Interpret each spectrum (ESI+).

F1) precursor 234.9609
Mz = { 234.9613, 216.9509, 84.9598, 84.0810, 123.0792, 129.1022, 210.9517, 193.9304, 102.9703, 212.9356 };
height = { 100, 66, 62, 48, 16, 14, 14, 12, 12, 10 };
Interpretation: Likely inorganic or metal-containing ion. A better scan would help confirm this. RT 14 s.

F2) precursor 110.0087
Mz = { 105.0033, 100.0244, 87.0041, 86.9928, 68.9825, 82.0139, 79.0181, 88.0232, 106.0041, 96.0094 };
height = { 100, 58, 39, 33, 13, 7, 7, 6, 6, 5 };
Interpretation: Likely magnesium adduct ion: MgC3H4NO2+. RT 14 s.

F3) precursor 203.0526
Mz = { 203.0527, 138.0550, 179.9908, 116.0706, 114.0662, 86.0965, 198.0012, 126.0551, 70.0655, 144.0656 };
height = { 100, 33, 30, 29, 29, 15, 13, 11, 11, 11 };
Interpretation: Fragments with one fitting formula: 126.0551 C6H8NO2+. Formula: undetermined. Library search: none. RT 17 s.

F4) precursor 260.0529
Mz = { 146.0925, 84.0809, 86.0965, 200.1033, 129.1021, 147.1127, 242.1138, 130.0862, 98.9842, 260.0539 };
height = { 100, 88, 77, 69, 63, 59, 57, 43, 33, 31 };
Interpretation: Best ion formula, uncertain: C11H11NNaO5+. This ion alone may not settle the call. RT 17 s.

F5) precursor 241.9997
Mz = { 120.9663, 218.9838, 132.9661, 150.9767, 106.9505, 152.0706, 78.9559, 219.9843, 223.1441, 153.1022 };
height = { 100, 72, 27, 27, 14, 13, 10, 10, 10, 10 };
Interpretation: Likely inorganic or metal-containing ion. A better scan would help confirm this. RT 15 s.

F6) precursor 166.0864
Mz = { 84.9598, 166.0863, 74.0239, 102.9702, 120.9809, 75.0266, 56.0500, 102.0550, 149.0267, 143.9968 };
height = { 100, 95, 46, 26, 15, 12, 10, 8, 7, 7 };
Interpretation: The ion is C9H12NO2+. A better scan would help confirm this. Much of the strong signal is not assigned to this ion. RT 18 s.

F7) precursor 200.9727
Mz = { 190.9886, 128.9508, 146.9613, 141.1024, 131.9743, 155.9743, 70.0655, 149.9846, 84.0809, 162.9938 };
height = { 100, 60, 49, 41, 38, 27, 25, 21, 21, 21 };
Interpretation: Likely calcium adduct ion: CaC8H3NO3+. A better scan would help confirm this. RT 14 s.

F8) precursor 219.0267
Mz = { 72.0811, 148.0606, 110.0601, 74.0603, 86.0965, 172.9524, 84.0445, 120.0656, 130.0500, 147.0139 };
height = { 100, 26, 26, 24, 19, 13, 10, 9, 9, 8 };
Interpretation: Fragments with one fitting formula: 130.0500 C5H8NO3+, 84.0445 C4H6NO+, 74.0603 C3H8NO+. Formula: undetermined. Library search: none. RT 16 s.

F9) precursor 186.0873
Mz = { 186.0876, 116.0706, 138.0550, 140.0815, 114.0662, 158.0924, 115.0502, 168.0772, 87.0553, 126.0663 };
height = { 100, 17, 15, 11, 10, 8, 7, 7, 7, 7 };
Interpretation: Best ion formula, uncertain: C7H12N3O3+. RT 18 s.
Peaks:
- 87.0553 C3H7N2O+ loss of C4H5NO2
- 114.0662 C4H8N3O+ loss of C3H4O2
- 115.0502 C4H7N2O2+ loss of C3H5NO
- 116.0706 C5H10NO2+ loss of C2H2N2O
- 126.0663 C5H8N3O+ loss of C2H4O2
- 140.0815 C6H10N3O+ loss of CH2O2
- 158.0924 C6H12N3O2+ loss of CO
- 168.0772 C7H10N3O2+ loss of H2O
- 186.0876 C7H12N3O3+ (precursor)

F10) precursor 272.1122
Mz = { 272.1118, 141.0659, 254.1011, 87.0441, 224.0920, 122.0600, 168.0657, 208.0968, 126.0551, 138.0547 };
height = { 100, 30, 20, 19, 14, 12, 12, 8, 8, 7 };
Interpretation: Best ion formula, uncertain: C12H18NO6+. This ion alone may not settle the call. RT 19 s.
Peaks:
- 87.0441 C4H7O2+
- 122.0600 C7H8NO+
- 126.0551 C6H8NO2+
- 138.0547 C7H8NO2+
- 168.0657 C8H10NO3+
- 208.0968 C11H14NO3+ loss of CH2O2 + H2O
- 224.0920 C11H14NO4+ loss of CH4O2
- 254.1011 C12H16NO5+ loss of H2O
- 272.1118 C12H18NO6+ (precursor)

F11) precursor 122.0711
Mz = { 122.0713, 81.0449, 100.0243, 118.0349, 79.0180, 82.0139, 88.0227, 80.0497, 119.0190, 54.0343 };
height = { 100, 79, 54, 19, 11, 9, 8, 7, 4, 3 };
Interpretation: Best ion formula, uncertain: C6H8N3+. This spectrum alone may not be enough to confirm it. RT 14 s.

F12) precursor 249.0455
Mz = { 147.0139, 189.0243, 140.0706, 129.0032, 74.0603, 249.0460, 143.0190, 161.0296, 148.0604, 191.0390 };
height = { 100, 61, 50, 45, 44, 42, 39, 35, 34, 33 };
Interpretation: Neutral losses: C2H4O2 to 189.0243. Formula: undetermined. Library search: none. RT 18 s.

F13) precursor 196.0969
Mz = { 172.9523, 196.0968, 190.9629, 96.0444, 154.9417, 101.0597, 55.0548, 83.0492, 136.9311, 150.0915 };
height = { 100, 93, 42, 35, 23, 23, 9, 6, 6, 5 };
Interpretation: The ion is C10H14NO3+. RT 18 s.

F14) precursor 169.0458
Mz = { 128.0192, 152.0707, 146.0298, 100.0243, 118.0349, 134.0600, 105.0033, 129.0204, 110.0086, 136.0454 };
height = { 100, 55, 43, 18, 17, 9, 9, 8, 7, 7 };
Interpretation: Likely magnesium adduct ion: MgC5H9N2O3+. A better scan would help confirm this. RT 15 s.

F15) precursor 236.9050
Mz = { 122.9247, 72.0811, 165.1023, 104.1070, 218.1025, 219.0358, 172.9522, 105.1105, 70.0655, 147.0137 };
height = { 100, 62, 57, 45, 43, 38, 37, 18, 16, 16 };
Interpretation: Formula: undetermined. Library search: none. RT 15 s.

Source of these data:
Organism or sample type: Homo sapiens
Mass spectrometer: Q Exactive
Study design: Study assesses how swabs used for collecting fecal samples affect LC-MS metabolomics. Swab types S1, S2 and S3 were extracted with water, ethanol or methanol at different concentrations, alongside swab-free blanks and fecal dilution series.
Sample: method: C18 RP-UHPLC Q Exactive positive; material: feces; dilution factor: DF10; dose: 50 mg feces
Title: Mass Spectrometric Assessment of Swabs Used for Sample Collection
Keywords: Swab, metabolomics, GNPS, feces
Repository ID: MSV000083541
